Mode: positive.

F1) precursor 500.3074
173.127 20
183.116 20 C14H15+
184.116 5
187.060 6
187.107 100 C8H15N2O3+
187.148 5 C14H19+
188.106 9 C12H14NO+
198.136 5
201.122 11
324.119 4
Which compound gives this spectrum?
C23H42N5O7+; most likely C23H41N5O7 as [M+H]+. No structure assigned. Likely class: Polypeptides. This scan alone may not settle the call. Observed at 2.9 min.
Structure candidates for C23H41N5O7 [M+H]+, most likely first: 0.04 CCC(C)C(NC(=O)C(C)N)C(=O)NC(C(=O)N1CCCC1C(=O)NC(C(=O)O)C(C)C)C(C)O (in silico); 0.04 CC(C)CC(NC(=O)C(C)N)C(=O)NC(C(=O)N1CCCC1C(=O)NC(C(=O)O)C(C)C)C(C)O (in silico); 0.04 CCC(C)C(N)C(=O)NC(C)C(=O)NC(C(=O)N1CCCC1C(=O)NC(C(=O)O)C(C)C)C(C)O (in silico); 0.88 something else

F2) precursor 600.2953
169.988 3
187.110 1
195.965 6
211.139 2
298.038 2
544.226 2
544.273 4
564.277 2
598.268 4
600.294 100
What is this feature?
Neutral losses: 2 H2O to 564.277. Observed at 5.1 min.

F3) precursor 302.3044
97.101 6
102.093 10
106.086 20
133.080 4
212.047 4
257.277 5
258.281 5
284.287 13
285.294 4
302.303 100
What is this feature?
Ion formula C18H40NO2+; adduct and structure open. Observed at 5.2 min.

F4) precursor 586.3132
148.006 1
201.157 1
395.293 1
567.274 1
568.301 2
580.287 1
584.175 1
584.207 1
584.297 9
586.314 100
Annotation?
Neutral losses: H2O to 568.301. Tentative formulas, best first: C28H48N3O8S+ (score 0.13, explains 60%). Observed at 5.4 min.

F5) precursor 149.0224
121.029 76 C7H5O2+ (loss of CO)
122.030 9
123.033 4
149.023 100 C8H5O3+ precursor
Best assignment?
Ion formula probably C8H5O3+. Observed at 6.4 min.

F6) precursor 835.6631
146.983 18 C4H4O4P+
158.963 8
184.074 100
200.959 11
226.953 13
650.584 9
651.591 9
652.594 17
774.570 8
776.596 9 C46H83NO6P+ (loss of C3H9N)
What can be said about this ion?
C49H92N2O6P+; most likely C49H91N2O6P as [M+H]+. No structure assigned. Likely class: Sphingolipids. Observed at 7.9 min.

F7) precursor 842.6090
146.983 22
184.074 100
329.247 16
637.569 7
659.502 13
659.544 17
783.364 7
783.519 27
784.528 15 C44H76NNaO7P+ (loss of C4H10)
842.598 13 C48H86NNaO7P+ precursor
Identity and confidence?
Ion formula probably C48H86NNaO7P+. This ion alone may not settle the call. Observed at 8.0 min.

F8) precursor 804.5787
146.981 15 C2H5NaO4P+
184.072 100
186.080 5
200.958 11
226.951 10
624.557 9
745.522 12
746.516 6
748.567 20
804.588 6 C45H84NNaO7P+ precursor
Identity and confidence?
Ion formula probably C45H84NNaO7P+. Likely class: Glycerophospholipids. Observed at 8.1 min.

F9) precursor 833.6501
184.073 100 C5H15NO4P+
185.074 7
226.949 12
650.572 8
651.590 8
652.583 13
652.632 7 C45H82NO+
653.613 6
776.555 8
777.583 7 C45H82N2O6P+ (loss of C4H8)
Annotation?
Ion formula probably C49H90N2O6P+. Observed at 8.1 min.

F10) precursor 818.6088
146.984 18 C4H4O4P+
184.072 100 C5H15NO4P+
185.073 9
200.952 9
216.917 6
226.948 13
757.525 8
759.518 17
760.527 11 C44H75NO7P+ (loss of C4H10)
818.614 11
Annotation?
Tentatively the lipid PC O-40:7 (C48H84NO7P, [M+H]+). Observed at 8.7 min.

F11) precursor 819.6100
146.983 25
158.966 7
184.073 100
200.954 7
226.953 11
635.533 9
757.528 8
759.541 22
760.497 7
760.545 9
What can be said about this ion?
Tentatively the lipid PC O-40:7 (C48H84NO7P, [M+H]+). The selected precursor is its M+1 isotope peak. Observed at 8.8 min.

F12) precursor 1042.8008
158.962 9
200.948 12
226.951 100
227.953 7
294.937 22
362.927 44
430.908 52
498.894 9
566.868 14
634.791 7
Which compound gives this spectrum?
Likely salt cluster ion: C15H11O26F6Na14+. Observed at 9.7 min.

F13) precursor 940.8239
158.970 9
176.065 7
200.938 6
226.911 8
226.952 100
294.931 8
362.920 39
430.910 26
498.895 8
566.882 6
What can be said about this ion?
Ion formula probably C60H110NO6+. This scan alone may not settle the call. Some main peaks are unassigned, so the spectrum may be mixed. Observed at 11.2 min.

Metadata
Source given for the study: animalia
Acquired on: maXis
Preparation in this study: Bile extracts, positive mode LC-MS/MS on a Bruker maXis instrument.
Method: positive mode LC-MS/MS, maXis
Material: bile
Project: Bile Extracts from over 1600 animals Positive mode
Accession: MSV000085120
